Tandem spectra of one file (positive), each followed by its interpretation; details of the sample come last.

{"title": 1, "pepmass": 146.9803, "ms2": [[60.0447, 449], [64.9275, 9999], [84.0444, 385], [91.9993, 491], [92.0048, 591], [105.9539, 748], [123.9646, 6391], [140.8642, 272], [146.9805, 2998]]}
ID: Likely inorganic or metal-containing ion. Retention 1722 s. Collision energy 53.

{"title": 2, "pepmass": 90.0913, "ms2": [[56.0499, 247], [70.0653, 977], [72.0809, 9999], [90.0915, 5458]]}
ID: Likely Dimethylethanolamine, CN(C)CCO (C4H11NO, [M+H]+). Likely class: Organonitrogen compounds. Retention 1716 s. Collision energy 53.
Peak formulas, by exact mass: 90.0915: C4H12NO+ precursor; 72.0809: C4H10N+ loss of H2O
Possible structures for C4H11NO [M+H]+ (probability): Dimethylethanolamine, CN(C)CCO: 0.77; something else: 0.23

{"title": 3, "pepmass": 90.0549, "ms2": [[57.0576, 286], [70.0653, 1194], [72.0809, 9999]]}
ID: The ion is C3H8NO2+. Some main peaks are unassigned, so the spectrum may be mixed. The spectrum may be mixed. Retention 1709 s. Collision energy 53.

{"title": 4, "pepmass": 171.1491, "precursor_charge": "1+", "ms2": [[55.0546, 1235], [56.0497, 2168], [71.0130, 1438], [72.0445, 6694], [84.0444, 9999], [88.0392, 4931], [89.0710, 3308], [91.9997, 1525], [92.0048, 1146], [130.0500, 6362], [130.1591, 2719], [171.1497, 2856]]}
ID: Ion C9H19N2O+, likely [M+H]+ of C9H18N2O; structure open. Retention 1707 s. Collision energy 53.
Peak formulas, by exact mass: 171.1497: C9H19N2O+ precursor; 89.0710: C3H9N2O+ loss of C6H10; 84.0444: C4H6NO+ loss of C5H13N; 72.0445: C3H6NO+ loss of C6H13N; 56.0497: C3H6N+ loss of C6H13NO; 55.0546: C4H7+ loss of C5H12N2O
Possible structures for C9H18N2O [M+H]+ (probability): 3-Cyclohexyl-1,1-dimethylurea, CN(C)C(=O)NC1CCCCC1: 0.38; N,N,4,4,6-pentamethyl-5,6-dihydro-1,3-oxazin-2-amine, CC1CC(C)(C)N=C(N(C)C)O1: 0.04; something else: 0.58

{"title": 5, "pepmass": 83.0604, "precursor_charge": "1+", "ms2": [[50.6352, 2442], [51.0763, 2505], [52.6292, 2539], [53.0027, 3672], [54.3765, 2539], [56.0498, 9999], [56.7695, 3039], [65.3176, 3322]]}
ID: Ion C4H7N2+, likely [M+H]+ of C4H6N2; structure open. Some main peaks are unassigned, so the spectrum may be mixed. Retention 1719 s. Collision energy 53.

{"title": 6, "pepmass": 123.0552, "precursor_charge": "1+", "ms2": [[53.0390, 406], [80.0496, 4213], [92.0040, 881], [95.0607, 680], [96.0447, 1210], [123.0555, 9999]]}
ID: Likely Nicotinamide, NC(=O)c1cccnc1 (C6H6N2O, [M+H]+). Likely class: Pyridines and derivatives. Retention 1713 s. Collision energy 53.
Peak formulas, by exact mass: 123.0555: C6H7N2O+ precursor; 96.0447: C5H6NO+ loss of HCN; 95.0607: C5H7N2+ loss of CO; 80.0496: C5H6N+ loss of HNCO; 53.0390: C4H5+ loss of C2H2N2O
Possible structures for C6H6N2O [M+H]+ (probability): Nicotinamide, NC(=O)c1cccnc1: 0.89; Isonicotinamide, NC(=O)c1ccncc1: 0.04; something else: 0.07

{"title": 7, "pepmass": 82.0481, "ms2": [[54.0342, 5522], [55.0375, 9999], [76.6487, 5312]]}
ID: The ion is C4H5N2+. The selected precursor is its M+1 isotope peak. Retention 1710 s. Collision energy 53.

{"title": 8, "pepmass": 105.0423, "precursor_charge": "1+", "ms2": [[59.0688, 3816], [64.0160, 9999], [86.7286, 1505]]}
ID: Tentative composition C4H6N2Na+. Retention 1716 s. Collision energy 53.
Peak formulas, by exact mass: 64.0160: C2H3NNa+ loss of C2H3N

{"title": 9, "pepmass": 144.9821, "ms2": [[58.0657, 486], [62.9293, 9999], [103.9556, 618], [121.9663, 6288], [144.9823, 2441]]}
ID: Likely inorganic or metal-containing ion. Retention 1713 s. Collision energy 53.

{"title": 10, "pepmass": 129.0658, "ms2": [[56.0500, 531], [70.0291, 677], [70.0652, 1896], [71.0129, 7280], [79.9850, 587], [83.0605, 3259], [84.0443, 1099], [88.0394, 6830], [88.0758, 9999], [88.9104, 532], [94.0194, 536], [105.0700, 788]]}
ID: The ion is C5H9N2O2+. Likely class: Carboxylic acids and derivatives. Retention 1710 s. Collision energy 53.
Peak formulas, by exact mass: 88.0394: C3H6NO2+ loss of C2H3N; 84.0443: C4H6NO+ loss of CH3NO; 83.0605: C4H7N2+ loss of CH2O2; 71.0129: C3H3O2+ loss of C2H6N2; 70.0652: C4H8N+ loss of CHNO2; 70.0291: C3H4NO+ loss of C2H5NO; 56.0500: C3H6N+ loss of C2H3NO2

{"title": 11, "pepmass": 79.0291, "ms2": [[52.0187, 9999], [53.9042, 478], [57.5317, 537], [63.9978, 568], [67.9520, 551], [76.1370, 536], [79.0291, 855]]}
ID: Ion C4H3N2+, likely [M+H]+ of C4H2N2; structure open. A better scan would help confirm this. Retention 1716 s. Collision energy 53.
Peak formulas, by exact mass: 79.0291: C4H3N2+ precursor; 52.0187: C3H2N+ loss of HCN
Possible structures for C4H2N2 [M+H]+ (probability): fumaronitrile, N#CC=CC#N: 0.33; something else: 0.67

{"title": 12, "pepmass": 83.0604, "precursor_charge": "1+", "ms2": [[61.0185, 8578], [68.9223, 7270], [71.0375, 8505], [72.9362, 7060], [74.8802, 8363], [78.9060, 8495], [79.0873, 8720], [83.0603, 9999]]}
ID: The ion is C4H7N2+. A better scan would help confirm this. Some main peaks are unassigned, so the spectrum may be mixed. Retention 1719 s. Collision energy 53.

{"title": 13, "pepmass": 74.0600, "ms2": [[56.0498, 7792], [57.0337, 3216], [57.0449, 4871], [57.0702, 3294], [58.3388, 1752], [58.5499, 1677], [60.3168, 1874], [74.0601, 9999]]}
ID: Ion C3H8NO+, likely [M+H]+ of C3H7NO; structure open. The spectrum may be mixed. Retention 1707 s. Collision energy 53.

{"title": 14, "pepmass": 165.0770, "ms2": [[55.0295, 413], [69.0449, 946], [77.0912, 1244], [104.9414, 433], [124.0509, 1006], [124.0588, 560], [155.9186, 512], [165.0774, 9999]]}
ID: The ion is C7H9N4O+. A better scan would help confirm this. Retention 1716 s. Collision energy 53.

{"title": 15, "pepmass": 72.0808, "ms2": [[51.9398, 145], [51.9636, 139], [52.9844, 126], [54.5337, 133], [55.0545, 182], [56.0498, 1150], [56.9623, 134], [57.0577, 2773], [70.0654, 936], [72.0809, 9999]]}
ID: The ion is C4H10N+. Retention 1706 s. Collision energy 53.
Peak formulas, by exact mass: 72.0809: C4H10N+ precursor; 56.0498: C3H6N+ loss of CH4; 55.0545: C4H7+ loss of NH3

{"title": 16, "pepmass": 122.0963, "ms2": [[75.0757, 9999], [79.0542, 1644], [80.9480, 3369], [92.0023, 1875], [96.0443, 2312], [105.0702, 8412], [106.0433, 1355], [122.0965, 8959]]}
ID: The ion is C8H12N+. The spectrum may be mixed. Retention 1710 s. Collision energy 53.

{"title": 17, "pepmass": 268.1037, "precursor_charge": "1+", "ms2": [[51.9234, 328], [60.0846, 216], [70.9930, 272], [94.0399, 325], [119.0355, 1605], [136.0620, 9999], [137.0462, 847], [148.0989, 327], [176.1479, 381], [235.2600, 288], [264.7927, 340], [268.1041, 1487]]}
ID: Likely Adenosine, Nc1ncnc2c1ncn2C1OC(CO)C(O)C1O (C10H13N5O4, [M+H]+). Likely class: Purine nucleosides. Retention 1713 s. Collision energy 53.
Peak formulas, by exact mass: 268.1041: C10H14N5O4+ precursor; 137.0462: C5H5N4O+ loss of C5H9NO3; 136.0620: C5H6N5+ protonated adenine; 119.0355: C5H3N4+ loss of C5H11NO4
Possible structures for C10H13N5O4 [M+H]+ (probability): Adenosine, Nc1ncnc2c1ncn2C1OC(CO)C(O)C1O: 0.84; something else: 0.16

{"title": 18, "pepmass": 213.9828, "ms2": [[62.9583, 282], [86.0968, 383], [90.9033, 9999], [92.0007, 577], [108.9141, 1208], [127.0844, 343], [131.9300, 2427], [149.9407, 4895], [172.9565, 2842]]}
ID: Likely inorganic or metal-containing ion. Retention 1717 s. Collision energy 53.

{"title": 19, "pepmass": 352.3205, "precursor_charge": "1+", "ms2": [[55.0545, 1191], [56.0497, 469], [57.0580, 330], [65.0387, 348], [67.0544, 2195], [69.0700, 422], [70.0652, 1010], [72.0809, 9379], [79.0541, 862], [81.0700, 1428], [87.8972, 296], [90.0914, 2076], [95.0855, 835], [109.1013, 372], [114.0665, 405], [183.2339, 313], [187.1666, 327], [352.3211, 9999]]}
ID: [M+H]+ of C22H41NO2; a weak lead is 2-(dimethylamino)ethyl (9Z,12Z)-octadeca-9,12-dienoate, CCCCCC=CCC=CCCCCCCCC(=O)OCCN(C)C or something close to it. Likely class: Fatty Acyls. Retention 1706 s. Collision energy 53.
Peak formulas, by exact mass: 352.3211: C22H42NO2+ precursor; 95.0855: C7H11+; 90.0914: C4H12NO+; 81.0700: C6H9+; 79.0541: C6H7+; 72.0809: C4H10N+; 70.0652: C4H8N+; 69.0700: C5H9+; 67.0544: C5H7+; 56.0497: C3H6N+; 55.0545: C4H7+
Possible structures for C22H41NO2 [M+H]+ (probability): 2-(dimethylamino)ethyl (9Z,12Z)-octadeca-9,12-dienoate, CCCCCC=CCC=CCCCCCCCC(=O)OCCN(C)C: 0.56; N-(1-hydroxybutan-2-yl)octadeca-9,12-dienamide, CCCCCC=CCC=CCCCCCCCC(=O)NC(CC)CO: 0.05; something else: 0.39

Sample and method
Sample origin: Mus musculus
Instrument: Thermo Q Exactive Orbitrap
Sample: dose: 3 µg per mouse; treatment: intracerebroventricular leptin; material: duodenum intestinal content; time: 4 h after injection; chromatography: HILIC; Merck SeQuant ZIC-HILIC (150 x 2.1 mm, 5 µm); sample source: Intestinal content
Project: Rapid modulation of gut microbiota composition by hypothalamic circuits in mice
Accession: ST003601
